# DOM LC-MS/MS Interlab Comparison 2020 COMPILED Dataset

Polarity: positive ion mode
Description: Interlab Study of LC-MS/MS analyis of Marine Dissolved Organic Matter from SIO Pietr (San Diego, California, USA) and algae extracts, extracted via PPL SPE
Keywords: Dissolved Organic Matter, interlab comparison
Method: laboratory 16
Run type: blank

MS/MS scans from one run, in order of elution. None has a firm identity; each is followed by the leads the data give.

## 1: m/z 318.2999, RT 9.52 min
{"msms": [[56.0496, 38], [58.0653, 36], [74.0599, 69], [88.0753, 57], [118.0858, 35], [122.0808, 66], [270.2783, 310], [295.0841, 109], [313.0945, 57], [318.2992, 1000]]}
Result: [M+H]+ of C18H39NO3; a weak lead is N,N-bis(2-hydroxyethyl)tetradecan-1-amine oxide, CCCCCCCCCCCCCC[N+]([O-])(CCO)CCO or something close to it. Class: Organonitrogen compounds.
Fragment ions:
- m/z 56.0496 C3H6N+
- m/z 58.0653 C3H8N+
- m/z 74.0599 C3H8NO+
- m/z 88.0753 C4H10NO+
- m/z 118.0858 C5H12NO2+
- m/z 122.0808 C4H12NO3+
- m/z 270.2783 C17H36NO+ (CH4O2 lost)
- m/z 318.2992 precursor
Ranked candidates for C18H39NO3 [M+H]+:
- N,N-bis(2-hydroxyethyl)tetradecan-1-amine oxide, CCCCCCCCCCCCCC[N+]([O-])(CCO)CCO (66%)
- other (34%)

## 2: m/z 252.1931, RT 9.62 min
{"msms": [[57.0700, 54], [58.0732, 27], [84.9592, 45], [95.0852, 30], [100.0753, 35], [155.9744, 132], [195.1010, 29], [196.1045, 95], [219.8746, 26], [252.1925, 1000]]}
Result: Composition C13H27NNaO2+; not identified further. This ion alone may not settle the call.

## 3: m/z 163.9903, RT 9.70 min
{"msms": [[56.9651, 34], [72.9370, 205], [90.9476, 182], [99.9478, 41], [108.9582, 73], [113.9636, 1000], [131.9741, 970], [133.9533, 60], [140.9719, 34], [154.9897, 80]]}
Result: Likely inorganic or metal-containing ion.

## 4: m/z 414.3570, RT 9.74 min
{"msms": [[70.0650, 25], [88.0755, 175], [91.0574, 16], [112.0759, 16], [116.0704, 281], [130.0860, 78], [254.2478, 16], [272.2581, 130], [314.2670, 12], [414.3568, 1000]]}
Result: Best ion formula, uncertain: C24H48NO4+.
Fragment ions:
- m/z 70.0650 C4H8N+
- m/z 88.0755 C4H10NO+
- m/z 112.0759 C6H10NO+
- m/z 116.0704 C5H10NO2+
- m/z 130.0860 C6H12NO2+
- m/z 254.2478 C16H32NO+
- m/z 272.2581 C16H34NO2+
- m/z 414.3568 precursor

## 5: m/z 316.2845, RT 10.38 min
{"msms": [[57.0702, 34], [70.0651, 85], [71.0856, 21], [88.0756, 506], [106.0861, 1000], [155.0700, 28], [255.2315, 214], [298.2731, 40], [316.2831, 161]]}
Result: Likely N,N-bis(2-hydroxyethyl)tetradecanamide, CCCCCCCCCCCCCC(=O)N(CCO)CCO or a close isomer (C18H37NO3, [M+H]+). Class: Fatty Acyls.
Fragment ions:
- m/z 70.0651 C4H8N+
- m/z 88.0756 C4H10NO+
- m/z 106.0861 C4H12NO2+
- m/z 255.2315 C16H31O2+ (C2H7NO lost)
- m/z 298.2731 C18H36NO2+ (H2O lost)
- m/z 316.2831 precursor
Ranked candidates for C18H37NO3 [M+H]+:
- N,N-bis(2-hydroxyethyl)tetradecanamide, CCCCCCCCCCCCCC(=O)N(CCO)CCO (73%)
- other (27%)

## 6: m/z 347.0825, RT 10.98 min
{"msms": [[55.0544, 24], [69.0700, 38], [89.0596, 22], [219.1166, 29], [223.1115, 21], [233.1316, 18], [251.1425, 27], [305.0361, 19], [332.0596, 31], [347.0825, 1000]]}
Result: Best ion formula, uncertain: C11H23O8S2+.
Fragment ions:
- m/z 55.0544 C4H7+
- m/z 69.0700 C5H9+
- m/z 89.0596 C4H9O2+
- m/z 305.0361 C8H17O8S2+ (C3H6 lost)
- m/z 347.0825 precursor
Ranked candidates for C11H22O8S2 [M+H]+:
- 10,11-disulfoundecanoic acid, O=C(O)CCCCCCCCC(CS(=O)(=O)O)S(=O)(=O)O (38%)
- other (62%)

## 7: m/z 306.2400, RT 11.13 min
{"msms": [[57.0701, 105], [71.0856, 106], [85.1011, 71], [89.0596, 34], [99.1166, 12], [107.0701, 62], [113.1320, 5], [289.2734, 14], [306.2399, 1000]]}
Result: No confident formula. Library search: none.

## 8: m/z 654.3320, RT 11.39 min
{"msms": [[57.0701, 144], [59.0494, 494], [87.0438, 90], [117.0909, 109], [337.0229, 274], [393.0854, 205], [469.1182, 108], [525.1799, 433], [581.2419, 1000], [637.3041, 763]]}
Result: Best ion formula, uncertain: C33H54NO8P2+.
Fragment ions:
- m/z 57.0701 C4H9+
- m/z 59.0494 C3H7O+
- m/z 87.0438 C4H7O2+
- m/z 117.0909 C6H13O2+
- m/z 337.0229 C11H15O8P2+
- m/z 393.0854 C15H23O8P2+
- m/z 469.1182 C21H27O8P2+
- m/z 525.1799 C25H35O8P2+
- m/z 581.2419 C29H43O8P2+ (C4H11N lost)
- m/z 637.3041 C33H51O8P2+ (NH3 lost)
Ranked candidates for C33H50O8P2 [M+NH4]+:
- CC(C)(C)c1ccc(OP2(=O)OCC3(CO2)COP(=O)(Oc2ccc(C(C)(C)C)cc2C(C)(C)C)OC3)c(C(C)(C)C)c1 (25%)
- other (75%)

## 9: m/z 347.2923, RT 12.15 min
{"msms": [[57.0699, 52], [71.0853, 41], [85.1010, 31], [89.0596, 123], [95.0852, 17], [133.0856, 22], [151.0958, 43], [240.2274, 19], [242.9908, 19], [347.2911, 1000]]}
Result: No confident formula. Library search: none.

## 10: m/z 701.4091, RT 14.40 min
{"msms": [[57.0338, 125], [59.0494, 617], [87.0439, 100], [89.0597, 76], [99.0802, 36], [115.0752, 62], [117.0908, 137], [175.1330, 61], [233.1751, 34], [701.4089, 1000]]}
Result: Tentatively Tris(2,4-di-tert-butylphenyl)phosphate, CC(C)(C)c1ccc(OP(=O)(Oc2ccc(C(C)(C)C)cc2C(C)(C)C)Oc2ccc(C(C)(C)C)cc2C(C)(C)C)c(C(C)(C)C)c1 (C42H63O4P, [M+K]+). This ion alone may not settle the call.
Fragment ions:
- m/z 57.0338 C3H5O+
- m/z 59.0494 C3H7O+
- m/z 99.0802 C6H11O+
- m/z 701.4089 precursor

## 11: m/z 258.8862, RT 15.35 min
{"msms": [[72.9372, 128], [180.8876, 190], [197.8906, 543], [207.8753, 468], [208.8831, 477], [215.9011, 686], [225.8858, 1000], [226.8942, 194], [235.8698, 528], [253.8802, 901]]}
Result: Likely inorganic or metal-containing ion.
